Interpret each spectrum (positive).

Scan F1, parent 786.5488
strong (>30%): 184.0737 [C5H15NO4P+] 786.5411 [C46H77NO7P+ precursor]
medium (5-30%): 185.0758 784.5836
weak (<5%): 505.3369 563.3788
-> Best ion formula, uncertain: C46H77NO7P+. This scan alone may not settle the call. (p = 0.52). Retention time: 10.0 min.

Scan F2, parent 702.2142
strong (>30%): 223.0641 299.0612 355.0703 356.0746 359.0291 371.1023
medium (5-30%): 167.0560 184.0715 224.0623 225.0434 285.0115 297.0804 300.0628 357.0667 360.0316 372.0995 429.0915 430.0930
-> Reads as siloxane background ion. (p = 0.95). Retention time: 10.0 min.

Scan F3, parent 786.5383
strong (>30%): 184.0733 [C5H15NO4P+] 786.5427 [C46H77NO7P+ precursor]
weak (<5%): 185.0761 233.1726 389.2508 447.2933 505.3390 563.3825 621.4268 679.4575 737.5064 784.5854
-> Best ion formula, uncertain: C46H77NO7P+. This scan alone may not settle the call. (p = 0.50). Retention time: 10.1 min.

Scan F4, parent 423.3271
strong (>30%): 165.0914 [C10H13O2+]
medium (5-30%): 81.0698 [C6H9+] 95.0858 [C7H11+] 109.1016 [C8H13+] 119.0846 [C9H11+] 121.1022 [C9H13+] 123.1179 [C9H15+] 133.1005 [C10H13+] 135.1180 [C10H15+] 137.0971 [C9H13O+] 137.1317 [C10H17+] 149.0957 [C10H13O+] 149.1336 [C11H17+] 164.0823 166.0928 179.1093 203.1061 [C13H15O2+] 205.1222 [C13H17O2+]
-> Ion formula C29H43O2+; adduct and structure open. Likely class: Prenol lipids. This scan alone may not settle the call. (p = 0.92). Retention time: 10.1 min.
Ranked candidates: 26% Vatiquinone, CC(C)=CCCC(C)=CCCC(C)=CCCC(C)(O)CCC1=C(C)C(=O)C(C)=C(C)C1=O as [M+H-H2O]+; 8% CC(C)=CCCC(C)=CC=CC(C)=CCCC1(C)CCc2c(C)c(O)c(C)c(C)c2O1 as [M+H]+; 66% none of these

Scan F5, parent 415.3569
strong (>30%): 151.0763 [C9H11O2+] 177.0901 [C11H13O2+]
medium (5-30%): 79.0559 135.0842 152.0768 165.0895 191.1035 192.1131 205.1225 [C13H17O2+] 413.3251
-> Best ion formula, uncertain: C28H47O2+. Likely class: Prenol lipids. (p = 0.87). Retention time: 10.2 min.
Ranked candidates for C28H46O2 [M+H]+: 28% CC(C)=CCCC(C)CCCC(C)CCCC1(C)CCc2cc(O)c(C)c(C)c2O1; 13% CC(C)=CCCC(C)CCCC(C)CCCC1(C)CCc2c(C)c(O)cc(C)c2O1; 59% none of these

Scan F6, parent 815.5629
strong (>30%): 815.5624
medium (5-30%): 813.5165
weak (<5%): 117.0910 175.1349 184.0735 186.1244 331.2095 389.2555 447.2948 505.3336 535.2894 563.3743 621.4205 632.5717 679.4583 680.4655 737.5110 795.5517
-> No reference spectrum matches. No formula scored well. Losses from the precursor: HF to 795.5517, C6H6 to 737.5110. Retention time: 10.3 min.

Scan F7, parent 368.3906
strong (>30%): 368.3892 [C24H50NO+ precursor]
medium (5-30%): 144.1394 [C8H18NO+] 256.2662
weak (<5%): 121.1012 [C9H13+]
-> Ion formula C24H50NO+; adduct and structure open. (p = 0.92). Retention time: 10.3 min.
Ranked candidates: 30% cethexonium, CCCCCCCCCCCCCCCC[N+](C)(C)C1CCCCC1O as [M]+; 11% 14-methyl-N-octylpentadecanamide, CCCCCCCCNC(=O)CCCCCCCCCCCCC(C)C as [M+H]+; 6% N-octylhexadecanamide, CCCCCCCCCCCCCCCC(=O)NCCCCCCCC as [M+H]+; 53% none of these

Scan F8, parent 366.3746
strong (>30%): 144.1371 [C8H18NO+]
medium (5-30%): 88.0762 [C4H10NO+] 109.1009 [C8H13+] 125.0983 198.1904 203.0516 366.3776
-> Ion formula C24H48NO+; adduct and structure open. This scan alone may not settle the call. (p = 0.94). Retention time: 10.3 min.

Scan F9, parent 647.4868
strong (>30%): 647.4868
medium (5-30%): 335.2193 645.4822
weak (<5%): 177.0574 291.1982 315.1979 [C20H27O3+] 337.2731 391.2477 [C21H36NaO5+]
-> Best ion formula, uncertain: C37H68NaO7+. This scan alone may not settle the call. (p = 0.72). Retention time: 10.3 min.

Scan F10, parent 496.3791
strong (>30%): 188.1074 [C12H14NO+] 216.1383 [C14H18NO+] 218.1173 [C13H16NO2+] 234.1485 [C14H20NO2+] 494.5671
medium (5-30%): 189.1134 217.1232 [C14H17O2+] 217.1402 219.1220 235.1539
weak (<5%): 480.3503 496.3844 [C32H50NO3+ precursor]
-> Best ion formula, uncertain: C32H50NO3+. This scan alone may not settle the call. (p = 0.74). Retention time: 10.4 min.

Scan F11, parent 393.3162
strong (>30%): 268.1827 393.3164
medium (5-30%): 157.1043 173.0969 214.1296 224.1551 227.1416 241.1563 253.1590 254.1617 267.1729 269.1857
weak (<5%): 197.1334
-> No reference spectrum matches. Formula candidates: C28H41O+, score 0.81. Under C28H41O+: assigned ions: 267.1729 C19H23O+, 253.1590 C18H21O+, 227.1416 C16H19O+, 197.1334 C15H17+, 173.0969 C12H13O+. Retention time: 10.4 min.

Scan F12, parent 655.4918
strong (>30%): 655.4927 [C39H68NaO6+ precursor]
weak (<5%): 319.2276 [C20H31O3+] 320.2321 335.2622 337.2725 339.2932 359.2581 375.2483 [C21H36NaO4+] 615.5080 652.4678 653.4693
-> C39H68NaO6+; most likely C39H68O6 as [M+Na]+. No structure assigned. Likely class: Glycerolipids. (p = 0.74). Retention time: 10.4 min.

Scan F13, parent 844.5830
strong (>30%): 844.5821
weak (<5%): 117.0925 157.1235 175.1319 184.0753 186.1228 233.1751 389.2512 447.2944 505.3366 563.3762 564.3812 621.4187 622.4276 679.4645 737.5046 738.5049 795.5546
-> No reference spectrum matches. No formula scored well. Fragments with one fitting formula: 157.1235 C9H17O2+. Retention time: 10.5 min.

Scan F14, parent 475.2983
strong (>30%): 251.0472 307.1102 [C16H20O4P+] 363.1741 [C20H28O4P+]
medium (5-30%): 165.0884 252.0480 308.1140 364.1776 475.2945 [C28H44O4P+ precursor]
-> C28H44O4P+; most likely C28H43O4P as [M+H]+. No structure assigned. Likely class: Organic phosphoric acids and derivatives. (p = 0.90). Retention time: 10.5 min.
Ranked candidates for C28H43O4P [M+H]+: 30% bis(2,4-ditert-butylphenyl) hydrogen phosphate, CC(C)(C)c1ccc(OP(=O)(O)Oc2ccc(C(C)(C)C)cc2C(C)(C)C)c(C(C)(C)C)c1; 7% bis(2,6-ditert-butylphenyl) hydrogen phosphate, CC(C)(C)c1cccc(C(C)(C)C)c1OP(=O)(O)Oc1c(C(C)(C)C)cccc1C(C)(C)C; 4% CC(C)(C)CC(C)(C)c1ccc(OP(=O)(O)Oc2ccc(C(C)(C)CC(C)(C)C)cc2)cc1; 3% bis(3,5-ditert-butylphenyl) hydrogen phosphate, CC(C)(C)c1cc(OP(=O)(O)Oc2cc(C(C)(C)C)cc(C(C)(C)C)c2)cc(C(C)(C)C)c1; 56% none of these

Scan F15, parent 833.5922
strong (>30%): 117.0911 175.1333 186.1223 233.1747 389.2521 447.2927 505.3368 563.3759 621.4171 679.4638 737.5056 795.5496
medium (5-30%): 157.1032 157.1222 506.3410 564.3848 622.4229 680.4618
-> A weak lead: PC 40:7, C48H82NO8P, [M+H]+. What was isolated is the M+1 isotope of that ion. (p = 0.60). Retention time: 10.5 min.

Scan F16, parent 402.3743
strong (>30%): 150.0914 [C9H12NO+] 402.3751 [C27H48NO+ precursor]
medium (5-30%): 105.0685 132.0812 [C9H10N+] 133.0886
weak (<5%): 151.0968
-> C27H48NO+; most likely C27H47NO as [M+H]+. No structure assigned. (p = 0.77). Retention time: 10.5 min.
Ranked candidates for C27H47NO [M+H]+: 18% N-octadecyl-3-phenylpropanamide, CCCCCCCCCCCCCCCCCCNC(=O)CCc1ccccc1; 11% CCCCCCCCCCCCCCCCCCNC(=O)c1ccc(CC)cc1 (in silico); 71% none of these

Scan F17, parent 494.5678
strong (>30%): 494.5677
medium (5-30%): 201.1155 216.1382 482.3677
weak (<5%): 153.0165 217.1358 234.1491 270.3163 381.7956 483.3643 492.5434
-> Best ion formula, uncertain: C34H72N+. This scan alone may not settle the call. Retention time: 10.5 min.

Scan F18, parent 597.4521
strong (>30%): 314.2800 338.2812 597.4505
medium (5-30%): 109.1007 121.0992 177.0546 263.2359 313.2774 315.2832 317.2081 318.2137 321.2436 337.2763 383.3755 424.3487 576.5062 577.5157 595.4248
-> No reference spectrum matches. No formula scored well. Fragments with one fitting formula: 109.1007 C8H13+. Retention time: 10.6 min.

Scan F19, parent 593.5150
strong (>30%): 313.2739 [C19H37O3+] 337.2738 [C21H37O3+]
medium (5-30%): 95.0863 [C7H11+] 109.0997 123.1167 [C9H15+] 149.1348 239.2398 245.2282 [C18H29+] 263.2372 [C18H31O+] 314.2784 338.2798 575.5050 [C37H67O4+] 576.5103 590.0621 590.4042 590.7355
weak (<5%): 137.1332 [C10H17+] 257.2496
-> Best ion formula, uncertain: C37H69O5+. Retention time: 10.6 min.

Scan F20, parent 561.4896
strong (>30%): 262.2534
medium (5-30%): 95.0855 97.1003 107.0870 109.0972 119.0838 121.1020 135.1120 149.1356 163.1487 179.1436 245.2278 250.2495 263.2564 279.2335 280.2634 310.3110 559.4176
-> Best ion formula, uncertain: C36H65O4+. This spectrum alone may not be enough to confirm it. Much of the strong signal is not assigned to this ion. Retention time: 10.6 min.

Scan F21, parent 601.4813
strong (>30%): 411.3626 [C27H48NaO+] 412.3683 601.4810 [C36H66NaO5+ precursor]
medium (5-30%): 319.2254 321.2397 [C18H34NaO3+] 599.4660
weak (<5%): 157.1036 322.2473 413.3659
-> Best ion formula, uncertain: C36H66NaO5+. This scan alone may not settle the call. (p = 0.66). Retention time: 10.6 min.
Ranked candidates for C36H66O5 [M+Na]+: 13% CCCCCCC(O)CC=CCCCCCCCC(=O)OC(=O)CCCCCCCC=CCC(O)CCCCCC; 4% 12-[(12R)-12-hydroxyoctadec-9-enoyl]oxyoctadec-2-enoic acid, CCCCCCC(O)CC=CCCCCCCCC(=O)OC(CCCCCC)CCCCCCCCC=CC(=O)O; 3% CCCCCCC(CC=CCCCCCCCC(=O)O)OC(CC=CCCCCCCCC(=O)O)CCCCCC; 3% CCCCCC=CCCC(CCCCCCCC(=O)O)OC(CCC=CCCCCC)CCCCCCCC(=O)O; 77% none of these

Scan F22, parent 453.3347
strong (>30%): 187.0370 [C9H8NaO3+]
medium (5-30%): 188.0403 453.3325 [C28H46NaO3+ precursor]
weak (<5%): 205.0443
-> Best ion formula, uncertain: C28H46NaO3+. (p = 0.58). Retention time: 10.6 min.
Ranked candidates for C28H46O3 [M+Na]+: 11% Cc1c(O)cc2c(c1C=O)OC(C)(CCCC(C)CCCC(C)CCCC(C)C)CC2; 10% Cc1cc(O)c(C=O)c2c1OC(C)(CCCC(C)CCCC(C)CCCC(C)C)CC2; 6% CC(=O)c1c(O)ccc2c1OC(C)(CCCC(C)CCCC(C)CCCC(C)C)CC2; 4% CC(=O)c1cc2c(cc1O)OC(C)(CCCC(C)CCCC(C)CCCC(C)C)CC2; 69% none of these

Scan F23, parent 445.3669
strong (>30%): 107.0860 [C8H11+] 139.0743 [C8H11O2+] 443.3360
-> Ion formula C29H49O3+; adduct and structure open. This scan alone may not settle the call. (p = 0.96). Retention time: 10.7 min.
Ranked candidates for C29H48O3 [M+H]+: 7% Cc1c(C)c2c(c(C=O)c1O)CCC(C)(CCCC(C)CCCC(C)CCCC(C)C)O2; 3% CC(=CCC1=C(C)C(=O)C2(C)OC2(C)C1=O)CCCC(C)CCCC(C)CCCC(C)C; 90% none of these

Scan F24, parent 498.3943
strong (>30%): 188.1064 [C12H14NO+] 216.1381 [C14H18NO+] 218.1174 [C13H16NO2+] 234.1486 [C14H20NO2+] 495.5718
medium (5-30%): 189.1170 217.1417 219.1214 235.1524 496.5736
weak (<5%): 173.0931 187.1013 482.3559 498.3950 [C32H52NO3+ precursor]
-> Best ion formula, uncertain: C32H52NO3+. (p = 0.59). Retention time: 10.7 min.

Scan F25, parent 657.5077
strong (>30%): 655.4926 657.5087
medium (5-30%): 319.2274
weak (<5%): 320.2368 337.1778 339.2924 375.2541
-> Ion formula C39H70NaO6+; adduct and structure open. Retention time: 10.8 min.

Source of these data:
Source given for the study: food metagenome
Instrument: maXis
Method: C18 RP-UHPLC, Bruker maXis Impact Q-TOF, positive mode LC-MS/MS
Material: food and beverage
Extract: ethanol
Dataset: Global Foodomics dataset 3500
